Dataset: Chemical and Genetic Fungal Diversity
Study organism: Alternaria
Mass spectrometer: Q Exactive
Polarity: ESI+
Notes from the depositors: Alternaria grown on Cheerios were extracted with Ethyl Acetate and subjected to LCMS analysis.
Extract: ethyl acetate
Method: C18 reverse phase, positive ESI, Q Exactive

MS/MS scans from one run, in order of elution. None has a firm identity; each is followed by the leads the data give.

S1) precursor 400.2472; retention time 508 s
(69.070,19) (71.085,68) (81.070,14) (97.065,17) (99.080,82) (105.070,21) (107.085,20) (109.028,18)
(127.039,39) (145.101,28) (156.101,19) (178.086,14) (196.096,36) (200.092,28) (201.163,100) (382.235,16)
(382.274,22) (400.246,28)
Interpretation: C24H34NO4+; most likely C24H33NO4 as [M+H]+. No structure assigned. Estimated probability 0.88.
Assigned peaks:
- 69.070 C5H9+
- 71.085 C5H11+
- 81.070 C6H9+
- 97.065 C6H9O+
- 99.080 C6H11O+
- 105.070 C8H9+
- 107.085 C8H11+
- 109.028 C6H5O2+
- 127.039 C6H7O3+
- 145.101 C11H13+
- 156.101 C8H14NO2+
- 178.086 C10H12NO2+
- 196.096 C10H14NO3+
- 200.092 C9H14NO4+
- 201.163 C15H21+
- 400.246 C24H34NO4+ (precursor)
Structure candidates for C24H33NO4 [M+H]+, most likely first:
- 29% CC=CC=CC1C=CC2CC(C)CCC2C1(C)C(=O)C1C(=O)NC(C(C)O)C1=O
- 20% CC=CC=CC1C=CC2CC(C)CCC2C1(C)C(O)=C1C(=O)C(CO)N(C)C1=O
- 51% none of these

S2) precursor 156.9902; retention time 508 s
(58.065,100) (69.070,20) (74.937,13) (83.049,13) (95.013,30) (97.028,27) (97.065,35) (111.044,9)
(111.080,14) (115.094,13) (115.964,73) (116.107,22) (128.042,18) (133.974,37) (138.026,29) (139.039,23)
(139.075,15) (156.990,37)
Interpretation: Unknown.

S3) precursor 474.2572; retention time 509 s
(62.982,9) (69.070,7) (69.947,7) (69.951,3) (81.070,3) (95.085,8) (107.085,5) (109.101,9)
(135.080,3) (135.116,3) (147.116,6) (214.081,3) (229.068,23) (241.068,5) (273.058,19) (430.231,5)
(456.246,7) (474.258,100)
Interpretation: Losses from the precursor: H2O to 456.246. Fragments with one fitting formula: 135.116 C10H15+, 135.080 C9H11O+, 109.101 C8H13+, 107.085 C8H11+, 95.085 C7H11+, 81.070 C6H9+, 69.070 C5H9+.

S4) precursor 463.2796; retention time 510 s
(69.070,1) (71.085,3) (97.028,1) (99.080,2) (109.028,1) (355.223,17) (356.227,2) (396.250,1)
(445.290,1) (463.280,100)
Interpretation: C28H40NaO4+; most likely C28H40O4 as [M+Na]+. No structure assigned. Estimated probability 0.72.
Assigned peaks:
- 71.085 C5H11+
- 99.080 C6H11O+
- 109.028 C6H5O2+
- 355.223 C21H32NaO3+
- 463.280 C28H40NaO4+ (precursor)
Structure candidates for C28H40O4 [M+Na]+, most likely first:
- 48% Jiangxienone, CC(C)C(C)C=CC(C)C1CCC2C(=CC(=O)OC3(C)CCC=CC3=O)C(=O)CCC21C
- 52% none of these

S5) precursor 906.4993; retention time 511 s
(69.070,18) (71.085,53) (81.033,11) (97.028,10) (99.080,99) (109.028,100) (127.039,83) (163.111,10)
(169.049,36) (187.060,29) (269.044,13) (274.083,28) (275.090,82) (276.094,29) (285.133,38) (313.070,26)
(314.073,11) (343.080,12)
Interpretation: Tentative composition C44H76NO18+. This scan alone may not settle the call. Estimated probability 0.63.
Assigned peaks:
- 69.070 C5H9+
- 71.085 C5H11+
- 81.033 C5H5O+
- 97.028 C5H5O2+
- 99.080 C6H11O+
- 109.028 C6H5O2+
- 127.039 C6H7O3+
- 163.111 C11H15O+
- 169.049 C8H9O4+
- 187.060 C8H11O5+
- 269.044 C15H9O5+
- 274.083 C15H14O5+•
- 275.090 C15H15O5+
- 285.133 C14H21O6+
- 313.070 C17H13O6+
- 343.080 C18H15O7+

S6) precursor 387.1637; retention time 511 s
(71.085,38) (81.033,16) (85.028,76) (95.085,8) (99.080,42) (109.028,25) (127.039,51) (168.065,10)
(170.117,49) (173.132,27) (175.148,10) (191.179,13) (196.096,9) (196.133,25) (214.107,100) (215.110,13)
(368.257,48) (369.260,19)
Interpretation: Tentative composition C18H27O9+. Estimated probability 0.63.
Assigned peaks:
- 71.085 C5H11+
- 81.033 C5H5O+
- 85.028 C4H5O2+
- 95.085 C7H11+
- 99.080 C6H11O+
- 109.028 C6H5O2+
- 127.039 C6H7O3+
- 173.132 C13H17+
- 175.148 C13H19+
- 191.179 C14H23+

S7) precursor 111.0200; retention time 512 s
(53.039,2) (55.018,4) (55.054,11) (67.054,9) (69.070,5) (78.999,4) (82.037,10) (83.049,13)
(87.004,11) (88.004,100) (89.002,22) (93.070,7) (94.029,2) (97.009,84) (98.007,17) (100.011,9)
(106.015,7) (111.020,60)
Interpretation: No annotation.

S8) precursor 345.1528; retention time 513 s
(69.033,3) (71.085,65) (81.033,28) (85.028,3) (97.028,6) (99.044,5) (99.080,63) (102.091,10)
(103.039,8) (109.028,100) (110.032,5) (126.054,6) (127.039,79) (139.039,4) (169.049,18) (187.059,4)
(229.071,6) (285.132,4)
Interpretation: Tentative composition C16H25O8+. Estimated probability 0.88.
Assigned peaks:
- 71.085 C5H11+
- 81.033 C5H5O+
- 97.028 C5H5O2+
- 99.044 C5H7O2+
- 99.080 C6H11O+
- 103.039 C4H7O3+
- 109.028 C6H5O2+
- 127.039 C6H7O3+
- 139.039 C7H7O3+
- 169.049 C8H9O4+
- 187.059 C8H11O5+
- 229.071 C10H13O6+

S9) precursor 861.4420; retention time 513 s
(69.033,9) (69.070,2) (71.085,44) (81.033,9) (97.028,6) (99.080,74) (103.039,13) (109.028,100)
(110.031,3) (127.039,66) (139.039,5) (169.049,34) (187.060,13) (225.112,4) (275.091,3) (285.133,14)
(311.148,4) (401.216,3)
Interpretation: Fragments with one fitting formula: 169.049 C8H9O4+, 139.039 C7H7O3+, 127.039 C6H7O3+, 109.028 C6H5O2+, 103.039 C4H7O3+, 99.080 C6H11O+, 97.028 C5H5O2+, 81.033 C5H5O+, 71.085 C5H11+, 69.033 C4H5O+.

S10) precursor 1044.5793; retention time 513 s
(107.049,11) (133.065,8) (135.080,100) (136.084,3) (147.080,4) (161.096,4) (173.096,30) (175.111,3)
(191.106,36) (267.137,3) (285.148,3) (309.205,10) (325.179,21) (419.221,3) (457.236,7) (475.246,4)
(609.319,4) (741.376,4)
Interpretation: C63H82NO12+; most likely C63H78O12 as [M+NH4]+. No structure assigned. Estimated probability 0.77.
Assigned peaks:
- 107.049 C7H7O+
- 133.065 C9H9O+
- 135.080 C9H11O+
- 173.096 C12H13O+
- 191.106 C12H15O2+
- 309.205 C18H29O4+
- 325.179 C21H25O3+
- 457.236 C30H33O4+

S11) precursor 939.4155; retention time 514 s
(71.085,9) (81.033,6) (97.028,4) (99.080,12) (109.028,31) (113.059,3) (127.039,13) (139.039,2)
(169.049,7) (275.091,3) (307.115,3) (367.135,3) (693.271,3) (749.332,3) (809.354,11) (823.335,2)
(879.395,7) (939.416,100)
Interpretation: Tentative composition C44H68NaO20+. Estimated probability 0.67.
Assigned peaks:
- 71.085 C5H11+
- 81.033 C5H5O+
- 97.028 C5H5O2+
- 99.080 C6H11O+
- 109.028 C6H5O2+
- 113.059 C6H9O2+
- 127.039 C6H7O3+
- 139.039 C7H7O3+
- 169.049 C8H9O4+
- 275.091 C15H15O5+
- 307.115 C14H20NaO6+
- 367.135 C16H24NaO8+
- 693.271 C32H46NaO15+
- 749.332 C36H54NaO15+
- 809.354 C38H58NaO17+
- 823.335 C38H56NaO18+
- 879.395 C42H64NaO18+ (loss of C2H4O2)
- 939.416 C44H68NaO20+ (precursor)

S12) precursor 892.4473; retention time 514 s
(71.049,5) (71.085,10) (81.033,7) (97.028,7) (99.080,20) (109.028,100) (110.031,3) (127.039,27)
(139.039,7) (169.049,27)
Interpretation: Tentative composition C42H70NO19+. Estimated probability 0.62.
Assigned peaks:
- 71.049 C4H7O+
- 71.085 C5H11+
- 81.033 C5H5O+
- 97.028 C5H5O2+
- 99.080 C6H11O+
- 109.028 C6H5O2+
- 127.039 C6H7O3+
- 139.039 C7H7O3+
- 169.049 C8H9O4+

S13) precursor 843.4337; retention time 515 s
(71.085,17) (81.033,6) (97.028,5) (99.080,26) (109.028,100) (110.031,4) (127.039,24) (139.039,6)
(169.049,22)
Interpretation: Fragments with one fitting formula: 169.049 C8H9O4+, 139.039 C7H7O3+, 127.039 C6H7O3+, 109.028 C6H5O2+, 99.080 C6H11O+, 97.028 C5H5O2+, 81.033 C5H5O+, 71.085 C5H11+.

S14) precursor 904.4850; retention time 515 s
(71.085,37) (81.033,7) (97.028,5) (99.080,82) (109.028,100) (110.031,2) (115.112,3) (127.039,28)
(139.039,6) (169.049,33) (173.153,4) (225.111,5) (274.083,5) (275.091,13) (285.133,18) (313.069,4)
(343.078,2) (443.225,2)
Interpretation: Fragments with one fitting formula: 169.049 C8H9O4+, 139.039 C7H7O3+, 127.039 C6H7O3+, 109.028 C6H5O2+, 99.080 C6H11O+, 97.028 C5H5O2+, 81.033 C5H5O+, 71.085 C5H11+.

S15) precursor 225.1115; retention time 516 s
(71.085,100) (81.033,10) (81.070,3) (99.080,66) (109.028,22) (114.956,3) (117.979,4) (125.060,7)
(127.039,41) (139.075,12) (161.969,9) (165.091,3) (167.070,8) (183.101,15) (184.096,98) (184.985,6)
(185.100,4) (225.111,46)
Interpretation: C12H17O4+; most likely C12H16O4 as [M+H]+. No structure assigned. Estimated probability 0.90.
Assigned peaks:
- 71.085 C5H11+
- 81.033 C5H5O+
- 99.080 C6H11O+
- 109.028 C6H5O2+
- 125.060 C7H9O2+
- 127.039 C6H7O3+ (loss of C6H10O)
- 139.075 C8H11O2+ (loss of C4H6O2)
- 167.070 C9H11O3+ (loss of C3H6O)
- 183.101 C10H15O3+ (loss of C2H2O)
- 225.111 C12H17O4+ (precursor)
